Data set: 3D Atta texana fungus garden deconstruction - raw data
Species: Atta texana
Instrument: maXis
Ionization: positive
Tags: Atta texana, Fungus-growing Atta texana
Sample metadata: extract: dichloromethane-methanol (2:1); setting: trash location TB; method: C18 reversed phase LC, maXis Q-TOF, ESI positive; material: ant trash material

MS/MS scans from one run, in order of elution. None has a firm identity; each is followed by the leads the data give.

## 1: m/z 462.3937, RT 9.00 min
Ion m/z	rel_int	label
153.0542	100	C8H9O3+
193.0859	44	C11H13O3+
179.0716	36
137.0593	25	C8H9O2+
417.3320	19
165.0551	19	C9H9O3+
109.0982	18
151.0746	16	C9H11O2+
167.0696	15	C9H11O3+
177.0936	14
221.1166	12	C13H17O3+
161.0615	12
207.1032	12
191.1088	9
169.0902	9
147.0763	9
137.0954	9	C9H13O+
154.0558	8
418.3293	8	C26H44NO3+
203.1075	7	C13H15O2+
194.0838	7
119.0882	7
214.1689	7
123.0473	7
233.1234	7
149.0568	6
188.0818	6
338.3185	6
163.0340	6
110.0600	6	C6H8NO+
125.0620	6
181.0807	6
205.1202	6
189.0875	6
215.1783	6	C16H23+
111.1162	6	C8H15+
What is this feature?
Tentative composition C29H52NO3+. Confidence 0.84.

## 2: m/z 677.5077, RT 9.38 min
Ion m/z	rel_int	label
677.5071	100	C37H70N2NaO7+ (precursor)
435.2783	21
590.4763	17
128.0337	11	C5H6NO3+
591.4769	10
327.2001	8
133.0871	7
417.2717	7	C22H38N2NaO4+
659.4950	4	C37H68N2NaO6+
615.5006	4
675.4990	4
348.2449	4	C25H32O+•
436.2785	4
181.1197	3	C9H18NaO2+
660.5003	3
379.3383	3
437.3432	3
123.1191	2
109.1058	2
145.0615	2
251.2449	2	C14H32N2Na+
265.1898	2
590.4099	2
177.1629	2	C13H21+
110.0220	2	C3H5NNaO2+
661.4950	2
282.2585	2
658.5133	2
116.0346	2	C4H6NO3+
204.1861	2
232.1779	2
674.4962	2
138.1014	2
195.1013	2	C11H15O3+
594.2651	2
161.1352	2
Which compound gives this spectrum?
Tentative composition C37H70N2NaO7+. Confidence 0.58.
Ranked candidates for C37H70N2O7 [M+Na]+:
0.38 CC(C)CCCCCCCCCCCC(=O)OC(CCCCCCCCCCCC(C)C)CC(=O)NCC(=O)NC(CO)C(=O)O
0.62 not listed

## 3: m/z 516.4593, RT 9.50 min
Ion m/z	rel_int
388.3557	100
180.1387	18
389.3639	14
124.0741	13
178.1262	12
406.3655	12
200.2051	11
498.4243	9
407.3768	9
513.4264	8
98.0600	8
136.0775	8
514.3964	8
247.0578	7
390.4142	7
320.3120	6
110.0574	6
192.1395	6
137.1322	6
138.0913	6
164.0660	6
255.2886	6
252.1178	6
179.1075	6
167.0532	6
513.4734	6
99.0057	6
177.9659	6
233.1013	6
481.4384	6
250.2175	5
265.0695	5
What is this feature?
Fragments with one fitting formula: 138.0913 C8H12NO+, 137.1322 C10H17+, 98.0600 C5H8NO+. Formula candidates: C30H62NO5+, score 0.12. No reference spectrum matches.

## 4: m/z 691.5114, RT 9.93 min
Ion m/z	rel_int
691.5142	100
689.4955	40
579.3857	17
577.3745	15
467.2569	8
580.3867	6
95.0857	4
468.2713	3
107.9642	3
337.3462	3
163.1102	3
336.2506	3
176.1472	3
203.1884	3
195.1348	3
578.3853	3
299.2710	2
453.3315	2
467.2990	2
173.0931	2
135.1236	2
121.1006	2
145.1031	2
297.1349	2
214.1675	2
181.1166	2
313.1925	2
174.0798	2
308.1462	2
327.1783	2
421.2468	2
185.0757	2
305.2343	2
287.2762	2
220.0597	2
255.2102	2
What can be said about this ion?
Fragments with one fitting formula: 121.1006 C9H13+, 95.0857 C7H11+. No formula scored well. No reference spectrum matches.

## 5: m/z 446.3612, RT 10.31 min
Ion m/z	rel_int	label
446.3614	100	C28H48NO3+ (precursor)
180.0652	69	C9H10NO3+
181.0711	10
222.1102	8
400.3955	6
388.3691	5
390.2989	4	C24H40NO3+
119.0492	4	C8H7O+
220.1108	4
190.0836	3
229.0262	3
198.0709	3
162.0580	3
444.3356	3
221.1201	3
183.0565	3
306.2111	3
278.1730	3
141.1194	3
Which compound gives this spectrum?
Tentative composition C28H48NO3+. Confidence 0.67.

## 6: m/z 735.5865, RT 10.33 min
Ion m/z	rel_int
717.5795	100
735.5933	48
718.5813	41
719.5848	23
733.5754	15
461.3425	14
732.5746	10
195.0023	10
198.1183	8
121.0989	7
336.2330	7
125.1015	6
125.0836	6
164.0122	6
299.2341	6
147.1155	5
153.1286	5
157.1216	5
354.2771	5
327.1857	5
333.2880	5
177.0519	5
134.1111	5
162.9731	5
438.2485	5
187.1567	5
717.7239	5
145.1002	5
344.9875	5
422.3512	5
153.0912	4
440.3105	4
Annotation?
Formula candidates: C43H79N2O7+, score 0.92. Top candidate: [M+H]+ of C43H78N2O7. Assuming C43H79N2O7+: assigned ions: 717.5795 C43H77N2O6+, 438.2485 C23H36NO7+, 354.2771 C24H36NO+, 336.2330 C23H30NO+, 333.2880 C21H37N2O+, 327.1857 C23H23N2+, 299.2341 C16H31N2O3+, 157.1216 C9H17O2+, 153.0912 C9H13O2+, 145.1002 C11H13+. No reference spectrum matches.

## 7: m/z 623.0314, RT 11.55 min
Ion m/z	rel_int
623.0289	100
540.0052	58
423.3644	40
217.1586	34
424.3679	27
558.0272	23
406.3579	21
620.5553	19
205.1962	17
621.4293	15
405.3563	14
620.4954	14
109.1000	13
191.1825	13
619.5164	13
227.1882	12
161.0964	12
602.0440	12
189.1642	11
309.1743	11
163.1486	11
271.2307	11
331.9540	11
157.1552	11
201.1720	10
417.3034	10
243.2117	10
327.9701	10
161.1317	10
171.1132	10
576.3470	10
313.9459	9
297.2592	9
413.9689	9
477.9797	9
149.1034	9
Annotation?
Fragments with one fitting formula: 163.1486 C12H19+, 161.1317 C12H17+. No formula scored well. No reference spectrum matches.
